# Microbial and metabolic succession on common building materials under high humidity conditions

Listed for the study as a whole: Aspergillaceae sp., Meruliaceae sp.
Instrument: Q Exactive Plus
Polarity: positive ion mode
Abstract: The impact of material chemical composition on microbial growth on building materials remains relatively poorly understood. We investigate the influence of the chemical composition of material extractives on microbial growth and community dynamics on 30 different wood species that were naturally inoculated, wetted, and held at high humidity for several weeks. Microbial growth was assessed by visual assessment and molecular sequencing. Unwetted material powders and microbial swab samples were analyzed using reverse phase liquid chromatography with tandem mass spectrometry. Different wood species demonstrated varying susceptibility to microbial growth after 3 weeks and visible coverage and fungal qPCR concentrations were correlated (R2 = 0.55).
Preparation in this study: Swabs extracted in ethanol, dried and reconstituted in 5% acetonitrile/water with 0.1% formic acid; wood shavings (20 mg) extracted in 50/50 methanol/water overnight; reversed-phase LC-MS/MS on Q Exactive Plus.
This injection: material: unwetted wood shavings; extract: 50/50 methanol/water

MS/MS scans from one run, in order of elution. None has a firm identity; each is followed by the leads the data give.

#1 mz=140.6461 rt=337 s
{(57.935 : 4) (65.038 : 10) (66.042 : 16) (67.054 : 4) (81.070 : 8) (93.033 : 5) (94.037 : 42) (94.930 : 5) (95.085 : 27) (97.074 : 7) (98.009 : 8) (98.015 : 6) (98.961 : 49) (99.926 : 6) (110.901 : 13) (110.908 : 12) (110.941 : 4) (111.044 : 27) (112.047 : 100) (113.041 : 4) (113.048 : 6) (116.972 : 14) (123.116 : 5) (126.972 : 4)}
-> Unknown.

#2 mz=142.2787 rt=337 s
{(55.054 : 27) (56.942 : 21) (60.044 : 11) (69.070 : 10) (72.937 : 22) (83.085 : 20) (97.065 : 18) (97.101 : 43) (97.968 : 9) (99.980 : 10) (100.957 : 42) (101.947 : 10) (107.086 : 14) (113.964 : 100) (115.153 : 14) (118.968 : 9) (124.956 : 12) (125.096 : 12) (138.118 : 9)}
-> No confident match or formula.

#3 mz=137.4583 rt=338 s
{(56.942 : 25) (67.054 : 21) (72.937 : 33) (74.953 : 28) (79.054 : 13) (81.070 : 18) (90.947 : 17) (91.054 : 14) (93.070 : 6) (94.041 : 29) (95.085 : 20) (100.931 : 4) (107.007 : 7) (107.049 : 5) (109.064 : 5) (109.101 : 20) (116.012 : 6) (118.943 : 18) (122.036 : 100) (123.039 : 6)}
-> No annotation.

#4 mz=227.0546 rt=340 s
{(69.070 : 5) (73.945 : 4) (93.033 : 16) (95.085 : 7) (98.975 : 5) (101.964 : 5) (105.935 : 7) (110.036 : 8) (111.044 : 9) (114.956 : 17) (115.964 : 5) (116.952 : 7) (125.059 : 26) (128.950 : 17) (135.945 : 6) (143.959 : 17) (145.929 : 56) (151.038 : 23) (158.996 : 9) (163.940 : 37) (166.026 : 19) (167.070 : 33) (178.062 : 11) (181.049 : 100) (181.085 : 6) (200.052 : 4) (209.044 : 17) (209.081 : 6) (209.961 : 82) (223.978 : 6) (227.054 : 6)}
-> Likely formula C10H10O6 ([M+H]+, ion C10H11O6+).

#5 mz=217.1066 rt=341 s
{(69.070 : 11)[C5H9+] (83.049 : 21)[C5H7O+] (101.059 : 11)[C5H9O2+] (111.044 : 49)[C6H7O2+] (144.080 : 13) (155.070 : 100)[C8H11O3+ (loss of C2H6O2)] (156.073 : 7) (173.081 : 86)[C8H13O4+ (loss of C2H4O)] (174.084 : 5) (176.985 : 5) (199.096 : 6)[C10H15O4+ (loss of H2O)] (217.107 : 59)[C10H17O5+ (precursor)]}
-> [M+H]+ of C10H16O5; best candidate, uncertain: Lactone G (AA-DEG), O=C1CCCCC(=O)OCCOCCO1.
Candidates for C10H16O5 [M+H]+, with the chance of each: Lactone G (AA-DEG), O=C1CCCCC(=O)OCCOCCO1: 61%; other: 39%

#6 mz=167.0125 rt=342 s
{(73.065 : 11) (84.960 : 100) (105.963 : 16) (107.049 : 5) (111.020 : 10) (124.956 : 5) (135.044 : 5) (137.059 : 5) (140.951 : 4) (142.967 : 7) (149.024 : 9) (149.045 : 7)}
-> Not annotated.

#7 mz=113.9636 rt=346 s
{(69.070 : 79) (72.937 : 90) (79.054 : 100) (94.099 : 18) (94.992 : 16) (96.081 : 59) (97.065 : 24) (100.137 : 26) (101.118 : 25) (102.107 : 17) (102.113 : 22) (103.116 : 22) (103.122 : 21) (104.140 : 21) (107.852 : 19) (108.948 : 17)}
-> No annotation.

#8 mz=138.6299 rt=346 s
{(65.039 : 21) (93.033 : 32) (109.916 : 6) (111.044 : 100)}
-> Unassigned.

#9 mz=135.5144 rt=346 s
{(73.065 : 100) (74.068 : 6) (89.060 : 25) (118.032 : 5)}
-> Unknown.

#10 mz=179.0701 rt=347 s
{(59.049 : 13)[C3H7O+] (73.028 : 5)[C3H5O2+] (75.026 : 11) (84.959 : 17) (89.059 : 6) (89.940 : 6) (91.054 : 12)[C7H7+ (loss of C3H4O3)] (99.969 : 10) (105.033 : 15)[C7H5O+ (loss of C3H6O2)] (113.963 : 12) (114.956 : 14) (115.007 : 4) (115.964 : 9) (118.031 : 6) (119.049 : 29)[C8H7O+ (loss of C2H4O2)] (119.085 : 11) (121.065 : 35)[C8H9O+ (loss of C2H2O2)] (137.964 : 17) (139.038 : 6)[C7H7O3+ (loss of C3H4)] (139.075 : 9) (143.958 : 6) (147.044 : 72)[C9H7O2+ (loss of CH4O)] (150.026 : 17) (151.075 : 100)[C9H11O2+ (loss of CO)] (161.012 : 10) (161.059 : 6)[C10H9O2+ (loss of H2O)] (161.096 : 15) (179.071 : 49)[C10H11O3+ (precursor)]}
-> Likely formula C10H10O3 ([M+H]+, ion C10H11O3+).

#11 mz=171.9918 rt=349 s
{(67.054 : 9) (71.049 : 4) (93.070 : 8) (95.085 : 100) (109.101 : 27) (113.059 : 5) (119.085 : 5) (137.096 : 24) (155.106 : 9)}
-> Unassigned.

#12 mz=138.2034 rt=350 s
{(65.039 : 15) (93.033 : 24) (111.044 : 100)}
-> No confident match or formula.

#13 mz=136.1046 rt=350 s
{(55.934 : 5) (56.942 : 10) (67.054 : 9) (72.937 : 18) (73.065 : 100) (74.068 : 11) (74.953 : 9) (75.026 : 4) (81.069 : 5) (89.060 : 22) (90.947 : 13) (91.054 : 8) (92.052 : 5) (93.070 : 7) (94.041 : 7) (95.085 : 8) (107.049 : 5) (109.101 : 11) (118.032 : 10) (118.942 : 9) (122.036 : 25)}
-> [M+H]+ of C6H14O3, probably 2-(2-Ethoxyethoxy)ethanol, CCOCCOCCO. Likely class: Organooxygen compounds. What was isolated is the M+1 isotope of that ion.

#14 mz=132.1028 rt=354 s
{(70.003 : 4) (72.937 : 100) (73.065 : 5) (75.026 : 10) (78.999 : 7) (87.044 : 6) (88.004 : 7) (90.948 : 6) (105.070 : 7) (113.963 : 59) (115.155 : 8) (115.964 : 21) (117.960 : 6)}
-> Low-mass fragments fit 87.044 C4H7O2+, 73.065 C4H9O+.

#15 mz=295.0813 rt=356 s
{(115.039 : 24)[C5H7O3+] (129.018 : 14)[C5H5O4+] (149.023 : 8)[C8H5O3+] (151.039 : 8)[C8H7O3+] (157.049 : 100)[C7H9O4+] (158.053 : 5) (211.061 : 5)}
-> Ion formula probably C14H15O7+.

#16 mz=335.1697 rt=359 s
{(67.054 : 7)[C5H7+] (93.070 : 7)[C7H9+] (95.085 : 100)[C7H11+] (109.101 : 27)[C8H13+] (137.060 : 24)[C8H9O2+] (137.096 : 38)[C9H13O+] (138.063 : 20) (155.107 : 30)[C9H15O2+] (167.070 : 20)[C9H11O3+] (168.073 : 27) (187.849 : 4)}
-> Likely formula C15H26O8 ([M+H]+, ion C15H27O8+).
